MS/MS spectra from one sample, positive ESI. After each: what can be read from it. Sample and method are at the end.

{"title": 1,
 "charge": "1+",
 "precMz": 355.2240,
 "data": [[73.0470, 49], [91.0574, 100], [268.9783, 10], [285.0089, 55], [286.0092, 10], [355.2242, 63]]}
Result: The ion is C21H32NaO3+. This ion alone may not settle the call. Some main peaks are unassigned, so the spectrum may be mixed. Eluted at 407 s.

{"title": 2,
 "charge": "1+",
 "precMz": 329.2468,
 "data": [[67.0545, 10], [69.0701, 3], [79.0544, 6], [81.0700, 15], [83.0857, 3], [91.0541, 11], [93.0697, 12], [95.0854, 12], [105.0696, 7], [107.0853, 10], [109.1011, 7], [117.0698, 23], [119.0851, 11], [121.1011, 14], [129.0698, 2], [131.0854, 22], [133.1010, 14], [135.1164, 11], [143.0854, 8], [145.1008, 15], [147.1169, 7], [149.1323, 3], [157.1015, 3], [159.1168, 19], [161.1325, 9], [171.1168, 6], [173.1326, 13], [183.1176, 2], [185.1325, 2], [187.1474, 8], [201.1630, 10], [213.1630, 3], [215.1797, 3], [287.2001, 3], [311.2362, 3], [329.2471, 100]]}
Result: Neutral losses: H2O to 311.2362, C3H6 to 287.2001. Probably FA 22:5;O, C22H34O3, as [M+H-H2O]+. Eluted at 400 s.

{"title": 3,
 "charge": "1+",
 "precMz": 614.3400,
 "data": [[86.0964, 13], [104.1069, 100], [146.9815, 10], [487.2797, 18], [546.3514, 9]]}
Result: By mass alone: 104.1069 C5H14NO+, 86.0964 C5H12N+. Eluted at 412 s.

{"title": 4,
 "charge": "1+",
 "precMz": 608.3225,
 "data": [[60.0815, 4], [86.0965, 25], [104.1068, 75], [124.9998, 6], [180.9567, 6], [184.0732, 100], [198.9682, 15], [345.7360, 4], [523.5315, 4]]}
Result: By mass alone: 104.1068 C5H14NO+, 86.0965 C5H12N+. Eluted at 405 s.

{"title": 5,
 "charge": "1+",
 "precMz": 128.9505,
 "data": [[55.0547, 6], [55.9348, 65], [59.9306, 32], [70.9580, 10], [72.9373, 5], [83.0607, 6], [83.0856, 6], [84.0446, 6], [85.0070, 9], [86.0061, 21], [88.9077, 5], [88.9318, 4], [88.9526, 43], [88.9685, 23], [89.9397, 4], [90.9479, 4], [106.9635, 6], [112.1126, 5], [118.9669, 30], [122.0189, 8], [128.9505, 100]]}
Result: Likely inorganic or metal-containing ion. Eluted at 399 s.

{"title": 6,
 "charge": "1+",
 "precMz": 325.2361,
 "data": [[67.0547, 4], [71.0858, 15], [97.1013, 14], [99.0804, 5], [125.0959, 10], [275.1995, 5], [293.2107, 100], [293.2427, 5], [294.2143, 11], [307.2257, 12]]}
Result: Neutral losses: H2O to 307.2257, CH4O to 293.2107. Tentatively the lipid FA 18:3;O2 methyl ester (C19H32O4, [M+H]+). Eluted at 411 s.

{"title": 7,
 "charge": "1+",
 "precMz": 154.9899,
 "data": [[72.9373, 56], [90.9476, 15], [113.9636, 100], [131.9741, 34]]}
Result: Likely inorganic or metal-containing ion. Eluted at 408 s.

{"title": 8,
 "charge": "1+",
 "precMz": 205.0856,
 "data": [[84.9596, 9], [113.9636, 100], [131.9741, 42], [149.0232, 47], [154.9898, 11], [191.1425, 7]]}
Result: Neutral losses: C4H8 to 149.0232. The ion is C12H13O3+. Some main peaks are unassigned, so the spectrum may be mixed. Eluted at 408 s.

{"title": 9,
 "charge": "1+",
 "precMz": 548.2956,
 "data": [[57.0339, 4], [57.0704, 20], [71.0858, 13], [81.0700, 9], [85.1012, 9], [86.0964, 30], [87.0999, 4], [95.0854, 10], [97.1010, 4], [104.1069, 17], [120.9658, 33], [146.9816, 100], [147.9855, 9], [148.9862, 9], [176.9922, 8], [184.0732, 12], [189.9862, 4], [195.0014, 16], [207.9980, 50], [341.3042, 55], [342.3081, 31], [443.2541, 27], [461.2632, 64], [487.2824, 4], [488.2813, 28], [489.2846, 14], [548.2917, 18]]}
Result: Tentatively the lipid LPS 18:0 (C24H48NO9P, [M+Na]+). Eluted at 403 s.

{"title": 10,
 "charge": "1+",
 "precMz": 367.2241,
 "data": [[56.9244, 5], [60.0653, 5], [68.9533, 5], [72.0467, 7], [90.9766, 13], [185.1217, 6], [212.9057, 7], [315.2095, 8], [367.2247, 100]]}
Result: The ion is C22H32NaO3+. This ion alone may not settle the call. Eluted at 409 s.

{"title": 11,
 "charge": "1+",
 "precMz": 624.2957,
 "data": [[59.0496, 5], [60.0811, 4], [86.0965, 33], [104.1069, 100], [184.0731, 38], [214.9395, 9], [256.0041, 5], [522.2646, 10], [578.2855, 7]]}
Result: By mass alone: 104.1069 C5H14NO+, 86.0965 C5H12N+. Eluted at 412 s.

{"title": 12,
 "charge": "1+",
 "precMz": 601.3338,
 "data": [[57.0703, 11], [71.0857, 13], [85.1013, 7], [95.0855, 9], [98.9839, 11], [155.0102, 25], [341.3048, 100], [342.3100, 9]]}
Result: Probably LPI 18:0, C27H53O12P, as [M+H]+. Eluted at 399 s.

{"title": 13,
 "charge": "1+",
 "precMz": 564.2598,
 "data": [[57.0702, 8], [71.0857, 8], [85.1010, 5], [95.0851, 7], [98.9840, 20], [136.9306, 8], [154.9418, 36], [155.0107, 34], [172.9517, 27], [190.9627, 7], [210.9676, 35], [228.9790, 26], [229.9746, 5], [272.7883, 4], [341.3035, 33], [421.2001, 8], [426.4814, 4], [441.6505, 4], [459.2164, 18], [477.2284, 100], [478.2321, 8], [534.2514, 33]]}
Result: By mass alone: 95.0851 C7H11+, 71.0857 C5H11+, 57.0702 C4H9+. Eluted at 404 s.

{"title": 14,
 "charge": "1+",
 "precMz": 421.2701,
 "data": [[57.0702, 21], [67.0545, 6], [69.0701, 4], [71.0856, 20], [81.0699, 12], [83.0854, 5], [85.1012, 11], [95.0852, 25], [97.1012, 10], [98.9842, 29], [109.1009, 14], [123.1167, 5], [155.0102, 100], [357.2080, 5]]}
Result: Tentative composition C23H42KO4+. This ion alone may not settle the call. Eluted at 404 s.

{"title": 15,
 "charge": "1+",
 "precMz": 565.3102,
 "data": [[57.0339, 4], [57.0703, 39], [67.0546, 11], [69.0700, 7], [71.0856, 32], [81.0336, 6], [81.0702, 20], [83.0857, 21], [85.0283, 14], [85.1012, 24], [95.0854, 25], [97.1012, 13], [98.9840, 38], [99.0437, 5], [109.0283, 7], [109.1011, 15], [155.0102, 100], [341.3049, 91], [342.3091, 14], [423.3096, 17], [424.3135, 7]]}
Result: Probably LPI 18:0, C27H53O12P, as [M+H-2H2O]+. Eluted at 398 s.

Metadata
Source: Mus musculus
MS platform: Q Exactive
Preparation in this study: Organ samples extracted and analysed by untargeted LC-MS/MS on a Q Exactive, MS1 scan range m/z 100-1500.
Material: liver
Sex: female
Data set: ABX 3D Mouse Plates 22-28
Keywords: 3DMouse
MassIVE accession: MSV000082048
